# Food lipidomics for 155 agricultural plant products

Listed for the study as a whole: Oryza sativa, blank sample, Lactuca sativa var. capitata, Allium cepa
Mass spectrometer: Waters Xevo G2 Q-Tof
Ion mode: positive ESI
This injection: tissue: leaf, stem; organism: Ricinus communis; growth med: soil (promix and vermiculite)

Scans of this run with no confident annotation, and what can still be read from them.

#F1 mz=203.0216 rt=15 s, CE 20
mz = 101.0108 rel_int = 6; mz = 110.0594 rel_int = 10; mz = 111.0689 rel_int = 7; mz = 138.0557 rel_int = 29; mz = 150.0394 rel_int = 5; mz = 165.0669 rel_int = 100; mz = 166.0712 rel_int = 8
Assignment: Ion formula C8H8KN2O2+; adduct and structure open. Another ion of the same compound would help confirm this. Some main peaks are unassigned, so the spectrum may be mixed.

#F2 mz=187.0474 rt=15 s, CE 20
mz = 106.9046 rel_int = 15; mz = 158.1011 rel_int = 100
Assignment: Ion formula C8H8N2NaO2+; adduct and structure open. Another ion of the same compound would help confirm this. Some main peaks are unassigned, so the spectrum may be mixed.

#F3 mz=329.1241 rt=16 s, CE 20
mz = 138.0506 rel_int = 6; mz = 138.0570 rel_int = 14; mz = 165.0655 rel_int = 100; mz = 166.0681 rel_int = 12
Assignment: Ion formula probably C16H17N4O4+.
Peaks: 165.0655 C8H9N2O2+

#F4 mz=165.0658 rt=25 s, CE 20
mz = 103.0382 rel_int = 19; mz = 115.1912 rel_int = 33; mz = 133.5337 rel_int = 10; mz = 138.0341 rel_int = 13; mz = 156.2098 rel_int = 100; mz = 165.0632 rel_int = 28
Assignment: Ion formula probably C8H9N2O2+. This scan alone may not settle the call. Some main peaks are unassigned, so the spectrum may be mixed.

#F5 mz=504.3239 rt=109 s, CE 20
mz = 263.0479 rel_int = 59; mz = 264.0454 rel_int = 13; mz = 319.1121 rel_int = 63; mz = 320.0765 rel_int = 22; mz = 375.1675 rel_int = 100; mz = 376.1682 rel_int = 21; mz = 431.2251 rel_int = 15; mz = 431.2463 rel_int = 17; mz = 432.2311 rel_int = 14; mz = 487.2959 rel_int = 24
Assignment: Ion formula probably C29H47NO4P+. Another ion of the same compound would help confirm this.

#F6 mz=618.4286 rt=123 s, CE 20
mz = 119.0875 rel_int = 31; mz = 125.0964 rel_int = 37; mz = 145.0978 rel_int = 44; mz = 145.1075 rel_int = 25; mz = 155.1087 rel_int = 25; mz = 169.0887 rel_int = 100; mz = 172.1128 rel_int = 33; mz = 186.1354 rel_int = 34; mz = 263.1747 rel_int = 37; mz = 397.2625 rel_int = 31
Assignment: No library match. No formula scored well. Fragments with one fitting formula: 172.1128 C12H14N+, 145.1075 C5H13N4O+.

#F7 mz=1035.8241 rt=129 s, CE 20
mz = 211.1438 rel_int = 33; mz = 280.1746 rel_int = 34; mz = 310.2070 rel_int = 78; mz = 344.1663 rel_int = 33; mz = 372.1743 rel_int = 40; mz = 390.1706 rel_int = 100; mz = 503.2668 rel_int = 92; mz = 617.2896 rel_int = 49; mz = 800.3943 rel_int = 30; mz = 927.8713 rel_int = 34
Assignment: Reads as multiply charged ion. Another ion of the same compound would help confirm this. The spectrum may be mixed.

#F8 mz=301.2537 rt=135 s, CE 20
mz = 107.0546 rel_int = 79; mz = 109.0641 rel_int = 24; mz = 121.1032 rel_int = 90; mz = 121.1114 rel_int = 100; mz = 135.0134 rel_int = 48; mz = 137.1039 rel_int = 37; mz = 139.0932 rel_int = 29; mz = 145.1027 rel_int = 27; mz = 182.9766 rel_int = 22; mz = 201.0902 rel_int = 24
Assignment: Ion formula C21H33O+; adduct and structure open. This scan alone may not settle the call. Some main peaks are unassigned, so the spectrum may be mixed.

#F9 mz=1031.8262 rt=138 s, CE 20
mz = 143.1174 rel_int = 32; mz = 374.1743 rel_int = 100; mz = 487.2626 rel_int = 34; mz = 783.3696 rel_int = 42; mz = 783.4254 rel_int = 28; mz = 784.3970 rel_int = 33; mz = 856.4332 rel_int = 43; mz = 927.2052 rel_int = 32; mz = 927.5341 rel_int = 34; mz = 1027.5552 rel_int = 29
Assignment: Reads as multiply charged ion. Another ion of the same compound would help confirm this. The spectrum may be mixed.

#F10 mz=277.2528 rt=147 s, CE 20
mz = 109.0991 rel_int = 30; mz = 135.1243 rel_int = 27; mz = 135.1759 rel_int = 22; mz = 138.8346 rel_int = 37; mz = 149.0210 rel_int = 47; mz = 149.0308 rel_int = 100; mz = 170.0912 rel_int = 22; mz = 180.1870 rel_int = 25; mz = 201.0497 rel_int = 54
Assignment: Ion formula probably C19H33O+. This scan alone may not settle the call. Some main peaks are unassigned, so the spectrum may be mixed.

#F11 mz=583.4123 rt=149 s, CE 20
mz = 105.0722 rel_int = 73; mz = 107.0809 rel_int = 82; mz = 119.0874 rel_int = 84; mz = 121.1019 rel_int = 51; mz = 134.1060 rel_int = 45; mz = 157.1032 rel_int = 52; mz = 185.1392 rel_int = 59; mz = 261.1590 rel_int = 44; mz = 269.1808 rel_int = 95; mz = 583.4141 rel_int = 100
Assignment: Ion formula probably C40H55O3+. Some main peaks are unassigned, so the spectrum may be mixed.

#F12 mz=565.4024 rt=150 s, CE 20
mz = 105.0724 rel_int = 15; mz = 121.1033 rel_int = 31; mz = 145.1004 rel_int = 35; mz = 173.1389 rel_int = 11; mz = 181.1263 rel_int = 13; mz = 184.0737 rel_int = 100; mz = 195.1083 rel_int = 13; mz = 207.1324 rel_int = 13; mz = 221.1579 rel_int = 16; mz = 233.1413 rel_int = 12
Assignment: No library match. No formula scored well. Fragments with one fitting formula: 173.1389 C7H17N4O+.

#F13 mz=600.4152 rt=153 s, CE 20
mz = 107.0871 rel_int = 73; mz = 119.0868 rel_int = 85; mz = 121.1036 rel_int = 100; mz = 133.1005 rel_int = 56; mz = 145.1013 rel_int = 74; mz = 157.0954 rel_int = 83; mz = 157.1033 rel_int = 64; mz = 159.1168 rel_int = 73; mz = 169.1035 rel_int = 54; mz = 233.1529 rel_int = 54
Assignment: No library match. No formula scored well. Fragments with one fitting formula: 159.1168 C12H15+, 145.1013 C11H13+, 133.1005 C10H13+.

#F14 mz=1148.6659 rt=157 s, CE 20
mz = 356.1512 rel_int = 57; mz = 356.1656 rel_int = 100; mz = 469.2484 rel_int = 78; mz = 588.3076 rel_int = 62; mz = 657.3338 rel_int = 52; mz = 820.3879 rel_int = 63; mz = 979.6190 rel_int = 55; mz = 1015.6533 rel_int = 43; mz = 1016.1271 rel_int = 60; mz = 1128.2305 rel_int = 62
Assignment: Reads as multiply charged ion. Another ion of the same compound would help confirm this. The spectrum may be mixed.

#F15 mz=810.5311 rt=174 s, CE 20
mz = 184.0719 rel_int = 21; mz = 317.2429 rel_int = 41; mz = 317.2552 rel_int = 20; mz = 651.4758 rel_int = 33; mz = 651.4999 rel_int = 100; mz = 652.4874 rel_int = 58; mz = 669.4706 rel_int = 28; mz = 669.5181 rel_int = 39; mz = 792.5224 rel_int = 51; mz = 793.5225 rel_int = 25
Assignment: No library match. No formula scored well. Mass differences fit H2O to 792.5224, C2H8NO4P to 669.5181.

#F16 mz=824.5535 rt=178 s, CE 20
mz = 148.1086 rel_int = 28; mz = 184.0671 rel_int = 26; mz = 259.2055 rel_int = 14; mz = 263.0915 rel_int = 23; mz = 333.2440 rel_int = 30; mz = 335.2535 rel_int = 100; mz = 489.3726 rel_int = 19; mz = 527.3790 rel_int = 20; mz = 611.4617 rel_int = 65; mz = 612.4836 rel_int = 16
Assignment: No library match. No formula scored well.

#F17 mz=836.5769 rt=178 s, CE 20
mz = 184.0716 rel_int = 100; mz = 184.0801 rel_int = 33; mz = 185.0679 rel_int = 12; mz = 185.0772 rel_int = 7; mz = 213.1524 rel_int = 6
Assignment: Ion formula probably C47H83NO9P+. This scan alone may not settle the call.

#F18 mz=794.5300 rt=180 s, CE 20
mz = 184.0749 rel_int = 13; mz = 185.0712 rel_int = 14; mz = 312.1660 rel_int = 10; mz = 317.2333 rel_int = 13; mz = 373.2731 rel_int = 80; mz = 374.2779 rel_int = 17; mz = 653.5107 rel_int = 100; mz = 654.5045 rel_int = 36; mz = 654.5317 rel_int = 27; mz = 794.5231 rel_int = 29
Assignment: Ion formula probably C44H77NO9P+. This scan alone may not settle the call.

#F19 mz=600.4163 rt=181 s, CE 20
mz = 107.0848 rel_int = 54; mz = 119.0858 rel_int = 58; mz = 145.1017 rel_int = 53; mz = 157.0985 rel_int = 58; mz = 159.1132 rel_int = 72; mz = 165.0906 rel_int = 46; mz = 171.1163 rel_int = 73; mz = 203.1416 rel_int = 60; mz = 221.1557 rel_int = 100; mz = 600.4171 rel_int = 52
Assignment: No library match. No formula scored well. Fragments with one fitting formula: 171.1163 C13H15+, 145.1017 C11H13+, 119.0858 C9H11+.

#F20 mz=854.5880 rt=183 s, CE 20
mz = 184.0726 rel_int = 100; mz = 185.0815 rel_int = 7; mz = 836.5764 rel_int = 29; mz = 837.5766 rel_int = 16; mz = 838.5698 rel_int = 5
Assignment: Ion formula probably C47H85NO10P+.
Peaks: 836.5764 C47H83NO9P+ | 185.0815 C9H13O4+ | 184.0726 C5H15NO4P+

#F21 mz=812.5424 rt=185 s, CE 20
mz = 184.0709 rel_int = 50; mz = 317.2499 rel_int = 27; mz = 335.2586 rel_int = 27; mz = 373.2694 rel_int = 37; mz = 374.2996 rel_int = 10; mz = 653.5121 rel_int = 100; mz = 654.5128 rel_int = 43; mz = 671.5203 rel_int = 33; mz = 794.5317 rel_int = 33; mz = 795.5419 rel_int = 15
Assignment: Ion formula probably C44H79NO10P+. Likely class: Glycerophospholipids.
Peaks: 795.5419 C44H78NO9P+• | 794.5317 C44H77NO9P+ | 335.2586 C21H35O3+

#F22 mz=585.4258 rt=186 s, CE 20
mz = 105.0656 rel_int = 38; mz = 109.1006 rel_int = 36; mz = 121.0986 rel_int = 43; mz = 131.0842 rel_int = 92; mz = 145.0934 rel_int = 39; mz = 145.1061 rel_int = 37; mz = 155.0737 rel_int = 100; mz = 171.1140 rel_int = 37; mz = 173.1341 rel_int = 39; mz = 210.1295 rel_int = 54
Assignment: Ion formula probably C40H57O3+. Some main peaks are unassigned, so the spectrum may be mixed.

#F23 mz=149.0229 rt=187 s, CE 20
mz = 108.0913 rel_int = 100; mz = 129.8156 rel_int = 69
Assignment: Ion formula C8H5O3+; adduct and structure open. Possibly formed in the source. Some main peaks are unassigned, so the spectrum may be mixed.

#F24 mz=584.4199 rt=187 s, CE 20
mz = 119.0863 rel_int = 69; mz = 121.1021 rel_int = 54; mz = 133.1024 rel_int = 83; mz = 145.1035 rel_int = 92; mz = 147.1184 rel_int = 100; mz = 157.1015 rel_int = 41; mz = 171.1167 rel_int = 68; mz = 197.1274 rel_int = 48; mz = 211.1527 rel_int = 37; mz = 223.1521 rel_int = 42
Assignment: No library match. No formula scored well. Fragments with one fitting formula: 171.1167 C13H15+, 157.1015 C12H13+, 119.0863 C9H11+.

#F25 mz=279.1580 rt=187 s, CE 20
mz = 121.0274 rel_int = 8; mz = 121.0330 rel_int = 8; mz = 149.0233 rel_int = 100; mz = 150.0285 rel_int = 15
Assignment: [M+H]+ of C16H22O4; a weak lead is Dibutyl phthalate, CCCCOC(=O)c1ccccc1C(=O)OCCCC or something close to it. Likely class: Benzene and substituted derivatives.
Candidates for C16H22O4 [M+H]+, with the chance of each: Dibutyl phthalate, CCCCOC(=O)c1ccccc1C(=O)OCCCC, p=52% | Diisobutyl phthalate, CC(C)COC(=O)c1ccccc1C(=O)OCC(C)C, p=15% | MEHP, CCCCC(CC)COC(=O)c1ccccc1C(=O)O, p=3% | not listed, p=30%
Peaks: 149.0233 C8H5O3+ | 121.0274 C7H5O2+

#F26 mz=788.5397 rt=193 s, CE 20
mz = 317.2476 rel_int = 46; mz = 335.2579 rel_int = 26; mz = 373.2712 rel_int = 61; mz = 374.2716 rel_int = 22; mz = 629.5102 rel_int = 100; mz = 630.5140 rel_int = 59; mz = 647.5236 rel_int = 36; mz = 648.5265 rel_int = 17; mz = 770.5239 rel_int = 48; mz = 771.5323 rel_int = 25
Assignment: Ion formula probably C42H79NO10P+. This scan alone may not settle the call.
Peaks: 647.5236 C40H71O6+ | 630.5140 C40H71O3P+• | 629.5102 C40H69O5+ | 373.2712 C24H37O3+ | 335.2579 C21H35O3+ | 317.2476 C21H33O2+

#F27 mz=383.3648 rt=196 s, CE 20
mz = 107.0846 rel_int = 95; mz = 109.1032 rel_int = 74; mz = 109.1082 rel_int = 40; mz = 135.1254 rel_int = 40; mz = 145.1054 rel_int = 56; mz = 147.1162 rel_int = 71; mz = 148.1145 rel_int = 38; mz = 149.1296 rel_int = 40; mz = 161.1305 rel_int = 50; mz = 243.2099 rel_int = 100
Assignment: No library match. No formula scored well. Fragments with one fitting formula: 147.1162 C11H15+.

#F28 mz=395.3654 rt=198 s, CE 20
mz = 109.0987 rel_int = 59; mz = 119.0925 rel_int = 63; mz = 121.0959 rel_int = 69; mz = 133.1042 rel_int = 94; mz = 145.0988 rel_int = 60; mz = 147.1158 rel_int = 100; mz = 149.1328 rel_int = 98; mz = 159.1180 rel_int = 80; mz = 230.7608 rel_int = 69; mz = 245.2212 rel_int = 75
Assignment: Ion formula probably C29H47+. Some main peaks are unassigned, so the spectrum may be mixed.

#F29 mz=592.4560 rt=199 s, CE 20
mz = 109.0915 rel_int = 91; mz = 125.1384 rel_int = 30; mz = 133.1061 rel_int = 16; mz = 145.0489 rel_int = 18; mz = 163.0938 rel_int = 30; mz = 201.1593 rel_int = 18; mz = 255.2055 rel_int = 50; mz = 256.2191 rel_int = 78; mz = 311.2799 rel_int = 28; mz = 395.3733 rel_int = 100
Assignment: Ion formula probably C35H62NO6+. Some main peaks are unassigned, so the spectrum may be mixed.

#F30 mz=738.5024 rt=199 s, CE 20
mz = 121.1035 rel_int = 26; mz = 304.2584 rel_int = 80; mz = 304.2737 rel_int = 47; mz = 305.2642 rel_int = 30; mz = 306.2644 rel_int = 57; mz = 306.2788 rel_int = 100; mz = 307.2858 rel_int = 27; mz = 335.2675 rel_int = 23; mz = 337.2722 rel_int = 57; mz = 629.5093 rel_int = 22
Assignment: Ion C41H73NO8P+, likely [M+H]+ of C41H72NO8P; structure open.
Candidates for C41H72NO8P [M+H]+, with the chance of each: LNAPE 36:5|LNAPE 18:2/N-18:3, CCC=CCC=CCC=CCCCCCCCC(=O)NCCOP(=O)(O)OCC(O)COC(=O)CCCCCCCC=CCC=CCCCCC, p=30% | not listed, p=70%
Peaks: 629.5093 C40H70O3P+ | 337.2722 C21H37O3+ | 306.2788 C20H36NO+ | 306.2644 C16H36NO4+
